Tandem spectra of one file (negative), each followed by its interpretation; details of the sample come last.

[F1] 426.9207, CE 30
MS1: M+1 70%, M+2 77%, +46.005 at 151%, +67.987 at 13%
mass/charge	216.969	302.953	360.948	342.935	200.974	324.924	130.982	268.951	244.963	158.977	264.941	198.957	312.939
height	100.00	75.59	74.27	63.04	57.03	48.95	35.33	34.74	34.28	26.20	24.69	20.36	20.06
Likely inorganic or metal-containing ion. Estimated probability 0.80. Retention time: 0.5 min.

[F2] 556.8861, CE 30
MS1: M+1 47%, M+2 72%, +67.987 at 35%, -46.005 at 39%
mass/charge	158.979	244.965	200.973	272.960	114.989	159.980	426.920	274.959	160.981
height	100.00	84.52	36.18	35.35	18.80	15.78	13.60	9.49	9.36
Likely inorganic or metal-containing ion. Estimated probability 0.80. Retention time: 0.5 min.

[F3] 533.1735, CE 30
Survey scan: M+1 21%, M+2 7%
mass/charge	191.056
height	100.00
Ion formula probably C19H33O17-. This scan alone may not settle the call. Estimated probability 0.72. Retention time: 0.6 min.
Peak assignments: 191.056: C7H11O6-

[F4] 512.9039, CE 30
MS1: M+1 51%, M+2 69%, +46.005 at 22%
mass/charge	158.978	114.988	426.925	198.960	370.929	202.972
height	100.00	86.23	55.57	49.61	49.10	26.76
Likely inorganic or metal-containing ion. Estimated probability 0.80. Retention time: 0.5 min.

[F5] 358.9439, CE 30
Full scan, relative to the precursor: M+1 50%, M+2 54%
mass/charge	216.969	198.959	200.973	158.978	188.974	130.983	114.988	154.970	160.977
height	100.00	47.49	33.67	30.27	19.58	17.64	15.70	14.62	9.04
Likely inorganic or metal-containing ion. Estimated probability 0.80. Retention time: 0.5 min.

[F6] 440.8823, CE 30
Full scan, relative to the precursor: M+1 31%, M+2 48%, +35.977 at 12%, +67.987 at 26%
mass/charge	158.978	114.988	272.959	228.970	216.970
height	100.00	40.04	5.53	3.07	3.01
Likely inorganic or metal-containing ion. This scan alone may not settle the call. Estimated probability 0.78. Retention time: 0.5 min.

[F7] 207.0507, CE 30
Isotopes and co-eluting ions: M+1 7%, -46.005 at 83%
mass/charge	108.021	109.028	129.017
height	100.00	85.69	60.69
Ion formula C7H11O7-; adduct and structure open. This scan alone may not settle the call. Estimated probability 0.92. Retention time: 0.6 min.
Peak assignments: 108.021: C6H4O2-•; 109.028: C6H5O2-

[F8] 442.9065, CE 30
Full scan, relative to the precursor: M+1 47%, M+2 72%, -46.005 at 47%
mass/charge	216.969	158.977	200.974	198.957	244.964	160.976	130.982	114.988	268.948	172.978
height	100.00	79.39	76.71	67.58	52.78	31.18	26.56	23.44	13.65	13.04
Likely inorganic or metal-containing ion. Estimated probability 0.80. Retention time: 0.5 min.

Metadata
Organism or sample type: Ipomoea batatas
Mass spectrometer: Shimadzu LCMS-9030
Study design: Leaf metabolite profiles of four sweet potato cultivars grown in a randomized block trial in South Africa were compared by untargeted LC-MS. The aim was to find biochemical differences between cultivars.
Strain: Atacama
Material: leaves
Method: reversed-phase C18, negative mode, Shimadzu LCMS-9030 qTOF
Extract: 80% methanol
Sample metadata: number: 4
Title: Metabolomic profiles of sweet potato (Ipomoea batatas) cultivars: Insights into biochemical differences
